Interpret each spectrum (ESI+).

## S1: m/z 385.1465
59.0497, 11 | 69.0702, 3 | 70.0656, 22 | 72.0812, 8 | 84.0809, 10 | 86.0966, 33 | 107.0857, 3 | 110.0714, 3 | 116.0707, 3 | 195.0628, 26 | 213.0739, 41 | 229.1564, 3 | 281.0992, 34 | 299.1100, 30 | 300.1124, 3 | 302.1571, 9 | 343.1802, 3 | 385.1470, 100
By mass alone: 116.0707 C5H10NO2+, 107.0857 C8H11+, 86.0966 C5H12N+, 84.0809 C5H10N+, 72.0812 C4H10N+, 70.0656 C4H8N+, 69.0702 C5H9+, 59.0497 C3H7O+. Commonly read as 86.0966 (leucine or isoleucine immonium), 84.0809 (lysine or pipecolate immonium), 70.0656 (proline immonium), though other structures fit. It comes off at 3.2 min.

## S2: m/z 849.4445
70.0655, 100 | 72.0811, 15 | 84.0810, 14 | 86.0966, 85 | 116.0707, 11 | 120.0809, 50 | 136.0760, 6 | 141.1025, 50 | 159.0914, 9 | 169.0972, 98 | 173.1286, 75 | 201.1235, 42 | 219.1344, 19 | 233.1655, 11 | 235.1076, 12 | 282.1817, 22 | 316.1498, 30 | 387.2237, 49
By mass alone: 159.0914 C10H11N2+, 116.0707 C5H10NO2+, 86.0966 C5H12N+, 84.0810 C5H10N+, 72.0811 C4H10N+, 70.0655 C4H8N+. Commonly read as 86.0966 (leucine or isoleucine immonium), 70.0655 (proline immonium), though other structures fit. It comes off at 2.9 min.

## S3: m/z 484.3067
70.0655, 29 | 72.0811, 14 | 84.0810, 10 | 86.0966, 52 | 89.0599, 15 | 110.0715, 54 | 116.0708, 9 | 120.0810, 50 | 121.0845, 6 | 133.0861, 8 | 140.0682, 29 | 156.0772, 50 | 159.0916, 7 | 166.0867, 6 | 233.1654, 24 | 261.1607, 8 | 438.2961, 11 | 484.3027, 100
By mass alone: 159.0916 C10H11N2+, 116.0708 C5H10NO2+, 89.0599 C4H9O2+, 86.0966 C5H12N+, 84.0810 C5H10N+, 72.0811 C4H10N+, 70.0655 C4H8N+. Commonly read as 89.0599 (polyethylene glycol unit), 86.0966 (leucine or isoleucine immonium), 84.0810 (lysine or pipecolate immonium), though other structures fit. It comes off at 3.1 min.

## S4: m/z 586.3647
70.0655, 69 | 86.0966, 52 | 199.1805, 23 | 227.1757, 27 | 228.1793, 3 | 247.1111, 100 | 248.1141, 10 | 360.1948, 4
C28H52N5O6S+; most likely C28H51N5O6S as [M+H]+. No structure assigned. Likely class: Polypeptides. This scan alone may not settle the call. It comes off at 3.0 min.
Peak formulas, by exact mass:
  227.1757 C12H23N2O2+
  199.1805 C11H23N2O+
  86.0966 C5H12N+
  70.0655 C4H8N+

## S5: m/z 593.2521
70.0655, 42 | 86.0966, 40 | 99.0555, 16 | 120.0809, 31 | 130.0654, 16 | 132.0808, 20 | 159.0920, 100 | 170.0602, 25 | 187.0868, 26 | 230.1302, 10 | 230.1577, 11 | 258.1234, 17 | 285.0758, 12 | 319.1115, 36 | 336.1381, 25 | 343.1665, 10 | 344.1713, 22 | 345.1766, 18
C30H37N6O5S+; most likely C30H36N6O5S as [M+H]+. No structure assigned. It comes off at 3.2 min.
Chance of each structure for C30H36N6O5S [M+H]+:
  CSCCC(NC(=O)C(Cc1c[nH]c2ccccc12)NC(=O)C(Cc1c[nH]c2ccccc12)NC(=O)C(C)N)C(=O)O (in silico) 0.09
  CSCCC(NC(=O)C(Cc1c[nH]c2ccccc12)NC(=O)C(C)NC(=O)C(N)Cc1c[nH]c2ccccc12)C(=O)O (in silico) 0.06
  not listed 0.85
Peak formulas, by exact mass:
  344.1713 C17H22N5O3+
  230.1577 C12H24NOS+
  187.0868 C11H11N2O+
  159.0920 C10H11N2+
  132.0808 C9H10N+
  130.0654 C9H8N+
  99.0555 C4H7N2O+
  86.0966 C5H12N+
  70.0655 C4H8N+

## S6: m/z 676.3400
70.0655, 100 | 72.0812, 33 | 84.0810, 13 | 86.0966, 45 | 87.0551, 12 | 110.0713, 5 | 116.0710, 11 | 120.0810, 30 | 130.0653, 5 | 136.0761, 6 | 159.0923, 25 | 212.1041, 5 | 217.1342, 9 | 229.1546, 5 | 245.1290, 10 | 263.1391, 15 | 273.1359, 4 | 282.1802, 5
Tentative formulas, best first: C29H50N5O13+ (100% of fragment height). By mass alone: 136.0761 C8H10NO+, 130.0653 C9H8N+, 116.0710 C5H10NO2+, 87.0551 C3H7N2O+, 86.0966 C5H12N+, 84.0810 C5H10N+, 72.0812 C4H10N+, 70.0655 C4H8N+. Commonly read as 86.0966 (leucine or isoleucine immonium), 70.0655 (proline immonium), though other structures fit. It comes off at 3.2 min.

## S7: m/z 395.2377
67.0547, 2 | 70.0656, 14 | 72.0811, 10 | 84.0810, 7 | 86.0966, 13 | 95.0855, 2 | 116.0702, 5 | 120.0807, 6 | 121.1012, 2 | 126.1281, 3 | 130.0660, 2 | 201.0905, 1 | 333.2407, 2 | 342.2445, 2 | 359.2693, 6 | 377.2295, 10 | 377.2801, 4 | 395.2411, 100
Tentative formulas, best first: C17H35N2O8+ (80% of fragment height). By mass alone: 130.0660 C9H8N+, 126.1281 C8H16N+, 121.1012 C9H13+, 116.0702 C5H10NO2+, 95.0855 C7H11+, 86.0966 C5H12N+, 84.0810 C5H10N+, 72.0811 C4H10N+, 70.0656 C4H8N+, 67.0547 C5H7+. Commonly read as 86.0966 (leucine or isoleucine immonium), 84.0810 (lysine or pipecolate immonium), 70.0656 (proline immonium), though other structures fit. It comes off at 3.3 min.

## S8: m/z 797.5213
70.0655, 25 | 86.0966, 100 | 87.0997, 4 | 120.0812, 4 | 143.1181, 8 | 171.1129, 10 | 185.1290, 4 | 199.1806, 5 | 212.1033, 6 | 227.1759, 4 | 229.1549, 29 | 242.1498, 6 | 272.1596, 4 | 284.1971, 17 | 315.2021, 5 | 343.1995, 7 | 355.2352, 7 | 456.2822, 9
By mass alone: 86.0966 C5H12N+, 70.0655 C4H8N+. Commonly read as 86.0966 (leucine or isoleucine immonium), 70.0655 (proline immonium), though other structures fit. It comes off at 3.1 min.

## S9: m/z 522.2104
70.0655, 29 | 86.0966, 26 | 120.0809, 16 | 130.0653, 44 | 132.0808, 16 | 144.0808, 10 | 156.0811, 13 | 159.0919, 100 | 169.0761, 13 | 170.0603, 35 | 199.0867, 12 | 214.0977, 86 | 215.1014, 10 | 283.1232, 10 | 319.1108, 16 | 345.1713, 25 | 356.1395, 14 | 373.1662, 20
By mass alone: 159.0919 C10H11N2+, 156.0811 C11H10N+, 144.0808 C10H10N+, 132.0808 C9H10N+, 130.0653 C9H8N+, 86.0966 C5H12N+, 70.0655 C4H8N+. Commonly read as 159.0919 (tryptophan immonium), 130.0653 (indole methylene), 86.0966 (leucine or isoleucine immonium), though other structures fit. It comes off at 3.1 min.

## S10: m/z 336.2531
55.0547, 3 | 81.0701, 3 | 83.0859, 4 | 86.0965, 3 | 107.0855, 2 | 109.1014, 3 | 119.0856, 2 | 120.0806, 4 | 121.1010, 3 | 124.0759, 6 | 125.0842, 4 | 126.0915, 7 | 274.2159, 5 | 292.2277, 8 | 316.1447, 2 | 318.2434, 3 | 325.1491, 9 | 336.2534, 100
Composition C20H34NO3+; not identified further. It comes off at 3.3 min.
Peak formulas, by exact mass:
  336.2534 C20H34NO3+ precursor
  318.2434 C20H32NO2+ (loss of H2O)
  292.2277 C18H30NO2+ (loss of C2H4O)
  274.2159 C18H28NO+ (loss of C2H6O2)
  126.0915 C7H12NO+
  124.0759 C7H10NO+
  121.1010 C9H13+
  119.0856 C9H11+
  109.1014 C8H13+
  107.0855 C8H11+
  86.0965 C5H12N+
  83.0859 C6H11+
  81.0701 C6H9+
  55.0547 C4H7+

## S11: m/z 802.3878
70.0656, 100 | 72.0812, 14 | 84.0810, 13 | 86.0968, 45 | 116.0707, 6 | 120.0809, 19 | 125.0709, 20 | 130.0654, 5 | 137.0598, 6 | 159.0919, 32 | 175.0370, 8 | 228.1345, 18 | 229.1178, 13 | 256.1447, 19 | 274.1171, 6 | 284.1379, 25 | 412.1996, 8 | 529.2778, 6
C40H52N9O9+; most likely C40H51N9O9 as [M+H]+. No structure assigned. It comes off at 3.2 min.
Chance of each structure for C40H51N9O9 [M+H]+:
  CC(C)C(NC(=O)C(CCC(N)=O)NC(=O)C(Cc1c[nH]c2ccccc12)NC(=O)C1CCCN1C(=O)C(Cc1c[nH]c2ccccc12)NC(=O)C(N)CO)C(=O)O (in silico) 0.12
  not listed 0.88
Peak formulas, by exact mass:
  274.1171 C10H12N9O+
  256.1447 C15H18N3O+
  229.1178 C10H17N2O4+
  228.1345 C10H18N3O3+
  159.0919 C10H11N2+
  137.0598 C8H9O2+
  130.0654 C9H8N+
  125.0709 C6H9N2O+
  116.0707 C5H10NO2+
  86.0968 C5H12N+
  84.0810 C5H10N+
  72.0812 C4H10N+
  70.0656 C4H8N+

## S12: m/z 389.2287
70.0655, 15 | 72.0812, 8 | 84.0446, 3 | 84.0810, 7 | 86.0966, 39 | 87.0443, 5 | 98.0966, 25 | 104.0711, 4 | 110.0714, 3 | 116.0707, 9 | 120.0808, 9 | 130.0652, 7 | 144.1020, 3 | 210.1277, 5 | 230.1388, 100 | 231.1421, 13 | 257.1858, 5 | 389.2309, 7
Tentative formulas, best first: C18H33N2O7+ (89% of fragment height). By mass alone: 130.0652 C9H8N+, 116.0707 C5H10NO2+, 98.0966 C6H12N+, 87.0443 C4H7O2+, 86.0966 C5H12N+, 84.0810 C5H10N+, 72.0812 C4H10N+, 70.0655 C4H8N+. Commonly read as 86.0966 (leucine or isoleucine immonium), 70.0655 (proline immonium), though other structures fit. It comes off at 2.9 min.

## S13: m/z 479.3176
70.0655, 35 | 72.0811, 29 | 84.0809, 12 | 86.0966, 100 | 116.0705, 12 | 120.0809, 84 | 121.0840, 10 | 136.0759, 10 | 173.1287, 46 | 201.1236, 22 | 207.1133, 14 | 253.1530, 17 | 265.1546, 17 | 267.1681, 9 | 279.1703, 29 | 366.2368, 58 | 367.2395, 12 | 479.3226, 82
Tentative composition C23H44N4NaO5+. It comes off at 2.9 min.
Peak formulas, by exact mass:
  479.3226 C23H44N4NaO5+ precursor
  279.1703 C15H23N2O3+
  265.1546 C14H21N2O3+
  253.1530 C11H22N2NaO3+
  207.1133 C11H15N2O2+
  201.1236 C9H17N2O3+
  173.1287 C8H17N2O2+
  136.0759 C8H10NO+
  116.0705 C5H10NO2+
  86.0966 C5H12N+
  84.0809 C5H10N+
  72.0811 C4H10N+
  70.0655 C4H8N+

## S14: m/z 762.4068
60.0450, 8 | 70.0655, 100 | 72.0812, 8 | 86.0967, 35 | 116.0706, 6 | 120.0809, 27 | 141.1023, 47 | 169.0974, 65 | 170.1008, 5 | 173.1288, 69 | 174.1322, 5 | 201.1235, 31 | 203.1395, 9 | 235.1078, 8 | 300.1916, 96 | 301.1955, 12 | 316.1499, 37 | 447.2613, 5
By mass alone: 116.0706 C5H10NO2+, 86.0967 C5H12N+, 72.0812 C4H10N+, 70.0655 C4H8N+, 60.0450 C2H6NO+. Commonly read as 86.0967 (leucine or isoleucine immonium), 70.0655 (proline immonium), though other structures fit. It comes off at 3.1 min.

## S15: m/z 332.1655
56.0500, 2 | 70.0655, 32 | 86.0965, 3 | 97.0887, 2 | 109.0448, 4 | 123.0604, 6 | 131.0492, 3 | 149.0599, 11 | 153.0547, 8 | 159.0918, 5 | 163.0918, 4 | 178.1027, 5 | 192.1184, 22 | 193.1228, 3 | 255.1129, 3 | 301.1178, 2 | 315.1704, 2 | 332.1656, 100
Tentatively COc1cc(OCC2CNCCC2c2ccc(F)cc2)ccc1O (C19H22FNO3, [M+H]+). Likely class: Piperidines. It comes off at 3.0 min.
Chance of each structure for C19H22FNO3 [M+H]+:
  COc1cc(OCC2CNCCC2c2ccc(F)cc2)ccc1O 0.64
  COc1ccc(OCC2CNCCC2c2ccc(F)cc2)cc1O 0.07
  not listed 0.29
Peak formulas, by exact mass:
  332.1656 C19H23FNO3+ precursor
  192.1184 C12H15FN+
  178.1027 C11H13FN+
  163.0918 C11H12F+
  153.0547 C8H9O3+
  149.0599 C9H9O2+
  131.0492 C9H7O+
  123.0604 C8H8F+
  109.0448 C7H6F+
  86.0965 C5H12N+
  70.0655 C4H8N+
  56.0500 C3H6N+

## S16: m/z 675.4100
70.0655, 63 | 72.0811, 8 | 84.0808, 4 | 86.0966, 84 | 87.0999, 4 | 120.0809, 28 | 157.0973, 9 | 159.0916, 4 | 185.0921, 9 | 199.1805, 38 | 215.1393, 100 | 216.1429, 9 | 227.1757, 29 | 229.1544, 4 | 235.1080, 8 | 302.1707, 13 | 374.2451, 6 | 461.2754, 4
By mass alone: 86.0966 C5H12N+, 72.0811 C4H10N+, 70.0655 C4H8N+. Commonly read as 86.0966 (leucine or isoleucine immonium), 70.0655 (proline immonium), though other structures fit. It comes off at 2.9 min.

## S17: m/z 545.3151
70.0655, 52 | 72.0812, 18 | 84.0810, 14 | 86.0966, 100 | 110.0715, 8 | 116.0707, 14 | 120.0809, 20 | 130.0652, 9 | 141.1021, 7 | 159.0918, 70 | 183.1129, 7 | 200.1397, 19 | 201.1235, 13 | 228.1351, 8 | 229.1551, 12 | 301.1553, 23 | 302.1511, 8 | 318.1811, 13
By mass alone: 159.0918 C10H11N2+, 130.0652 C9H8N+, 116.0707 C5H10NO2+, 86.0966 C5H12N+, 84.0810 C5H10N+, 72.0812 C4H10N+, 70.0655 C4H8N+. Commonly read as 159.0918 (tryptophan immonium), 86.0966 (leucine or isoleucine immonium), 70.0655 (proline immonium), though other structures fit. It comes off at 3.0 min.

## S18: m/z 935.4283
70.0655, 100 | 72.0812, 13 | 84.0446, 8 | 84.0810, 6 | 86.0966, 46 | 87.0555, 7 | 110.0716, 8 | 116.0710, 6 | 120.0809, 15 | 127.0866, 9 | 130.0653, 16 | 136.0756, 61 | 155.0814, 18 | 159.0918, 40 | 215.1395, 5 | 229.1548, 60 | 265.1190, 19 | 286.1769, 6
C44H59N10O13+; most likely C44H58N10O13 as [M+H]+. No structure assigned. It comes off at 2.9 min.
Peak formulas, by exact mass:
  229.1548 C11H21N2O3+
  215.1395 C10H19N2O3+
  159.0918 C10H11N2+
  155.0814 C7H11N2O2+
  136.0756 C8H10NO+
  130.0653 C9H8N+
  127.0866 C6H11N2O+
  116.0710 C5H10NO2+
  110.0716 C5H8N3+
  87.0555 C3H7N2O+
  86.0966 C5H12N+
  84.0810 C5H10N+
  84.0446 C4H6NO+
  72.0812 C4H10N+
  70.0655 C4H8N+

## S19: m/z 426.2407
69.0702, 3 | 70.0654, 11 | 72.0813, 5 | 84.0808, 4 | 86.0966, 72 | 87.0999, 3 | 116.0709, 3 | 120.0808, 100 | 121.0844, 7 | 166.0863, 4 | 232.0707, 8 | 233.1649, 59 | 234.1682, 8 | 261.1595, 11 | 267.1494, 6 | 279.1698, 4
[M+H]+ of C24H31N3O4; a weak lead is Leu-Phe-Phe, CC(C)CC(N)C(=O)NC(Cc1ccccc1)C(=O)NC(Cc1ccccc1)C(=O)O or something close to it. Likely class: Polypeptides. It comes off at 3.0 min.
Chance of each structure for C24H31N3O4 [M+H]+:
  Phe-Leu-Phe, CC(C)CC(NC(=O)C(N)Cc1ccccc1)C(=O)NC(Cc1ccccc1)C(=O)O 0.25
  Leu-Phe-Phe, CC(C)CC(N)C(=O)NC(Cc1ccccc1)C(=O)NC(Cc1ccccc1)C(=O)O 0.14
  Phe-Phe-Leu, CC(C)CC(NC(=O)C(Cc1ccccc1)NC(=O)C(N)Cc1ccccc1)C(=O)O 0.04
  Phe-Ile-Phe, CCC(C)C(NC(=O)C(N)Cc1ccccc1)C(=O)NC(Cc1ccccc1)C(=O)O 0.03
  not listed 0.54
Peak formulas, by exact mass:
  267.1494 C17H19N2O+
  261.1595 C15H21N2O2+
  233.1649 C14H21N2O+
  232.0707 C11H10N3O3+
  166.0863 C9H12NO2+
  86.0966 C5H12N+
  84.0808 C5H10N+
  72.0813 C4H10N+
  70.0654 C4H8N+

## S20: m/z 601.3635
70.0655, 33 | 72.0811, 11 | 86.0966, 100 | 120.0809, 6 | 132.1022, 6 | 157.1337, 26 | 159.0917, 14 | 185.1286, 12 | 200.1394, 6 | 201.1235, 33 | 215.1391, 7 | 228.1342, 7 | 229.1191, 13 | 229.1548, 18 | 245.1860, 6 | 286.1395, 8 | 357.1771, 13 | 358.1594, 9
By mass alone: 159.0917 C10H11N2+, 86.0966 C5H12N+, 72.0811 C4H10N+, 70.0655 C4H8N+. Commonly read as 86.0966 (leucine or isoleucine immonium), 70.0655 (proline immonium), though other structures fit. It comes off at 2.9 min.

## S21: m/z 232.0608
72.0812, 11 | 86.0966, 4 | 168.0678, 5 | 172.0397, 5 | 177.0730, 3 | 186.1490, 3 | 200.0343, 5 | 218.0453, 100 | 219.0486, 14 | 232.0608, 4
Tentative composition C12H10NO4+. It comes off at 3.1 min.
Peak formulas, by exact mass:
  232.0608 C12H10NO4+ precursor
  218.0453 C11H8NO4+ (loss of CH2)
  200.0343 C11H6NO3+ (loss of CH4O)
  172.0397 C10H6NO2+ (loss of C2H4O2)

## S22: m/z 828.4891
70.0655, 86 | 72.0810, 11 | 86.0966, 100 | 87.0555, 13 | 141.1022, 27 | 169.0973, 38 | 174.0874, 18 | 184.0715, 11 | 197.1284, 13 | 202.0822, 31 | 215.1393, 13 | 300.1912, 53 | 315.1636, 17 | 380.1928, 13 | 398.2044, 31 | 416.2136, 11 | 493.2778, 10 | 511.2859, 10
Tentative composition C42H66N7O10+. This ion alone may not settle the call. It comes off at 3.0 min.
Peak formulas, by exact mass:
  511.2859 C23H39N6O7+
  300.1912 C14H26N3O4+
  215.1393 C10H19N2O3+
  202.0822 C7H12N3O4+
  197.1284 C10H17N2O2+
  184.0715 C7H10N3O3+
  174.0874 C6H12N3O3+
  169.0973 C8H13N2O2+
  141.1022 C7H13N2O+
  87.0555 C3H7N2O+
  86.0966 C5H12N+
  72.0810 C4H10N+
  70.0655 C4H8N+

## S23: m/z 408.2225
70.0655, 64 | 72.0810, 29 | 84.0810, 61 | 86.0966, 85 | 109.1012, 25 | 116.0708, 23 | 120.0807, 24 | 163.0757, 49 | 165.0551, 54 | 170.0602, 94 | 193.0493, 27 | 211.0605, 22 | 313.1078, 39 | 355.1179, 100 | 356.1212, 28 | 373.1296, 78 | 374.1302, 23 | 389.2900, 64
By mass alone: 116.0708 C5H10NO2+, 109.1012 C8H13+, 86.0966 C5H12N+, 84.0810 C5H10N+, 72.0810 C4H10N+, 70.0655 C4H8N+. Commonly read as 86.0966 (leucine or isoleucine immonium), 84.0810 (lysine or pipecolate immonium), 70.0655 (proline immonium), though other structures fit. It comes off at 3.2 min.

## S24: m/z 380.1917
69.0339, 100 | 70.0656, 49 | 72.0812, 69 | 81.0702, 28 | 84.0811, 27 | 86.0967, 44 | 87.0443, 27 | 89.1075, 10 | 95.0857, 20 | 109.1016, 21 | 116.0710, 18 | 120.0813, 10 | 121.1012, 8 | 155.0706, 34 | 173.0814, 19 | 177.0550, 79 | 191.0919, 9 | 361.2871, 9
Tentative composition C16H30NO9+. This ion alone may not settle the call. It comes off at 3.2 min.
Peak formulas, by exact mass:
  191.0919 C8H15O5+
  177.0550 C10H9O3+
  173.0814 C8H13O4+
  155.0706 C8H11O3+
  121.1012 C9H13+
  109.1016 C8H13+
  95.0857 C7H11+
  87.0443 C4H7O2+
  81.0702 C6H9+
  69.0339 C4H5O+

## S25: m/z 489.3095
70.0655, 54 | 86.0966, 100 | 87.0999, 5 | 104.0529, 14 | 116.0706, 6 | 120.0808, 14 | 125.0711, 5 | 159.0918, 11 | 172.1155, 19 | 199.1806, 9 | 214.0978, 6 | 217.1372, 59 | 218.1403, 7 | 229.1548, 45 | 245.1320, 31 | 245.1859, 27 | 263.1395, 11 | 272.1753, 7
C26H41N4O5+; most likely C26H40N4O5 as [M+H]+. No structure assigned. This scan alone may not settle the call. It comes off at 3.0 min.
Peak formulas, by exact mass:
  272.1753 C16H22N3O+
  263.1395 C14H19N2O3+
  245.1859 C12H25N2O3+
  245.1320 C19H17+
  229.1548 C11H21N2O3+
  214.0978 C12H12N3O+
  199.1806 C11H23N2O+
  159.0918 C10H11N2+
  125.0711 C6H9N2O+
  116.0706 C5H10NO2+
  86.0966 C5H12N+
  70.0655 C4H8N+

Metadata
Organism or sample type: Mus musculus
MS platform: Q Exactive
Strain: C57BL/6N
Material: feces
Method: C18 UHPLC, Q Exactive, positive mode
Study: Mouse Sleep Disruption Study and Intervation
Tags: Sleep Disruption
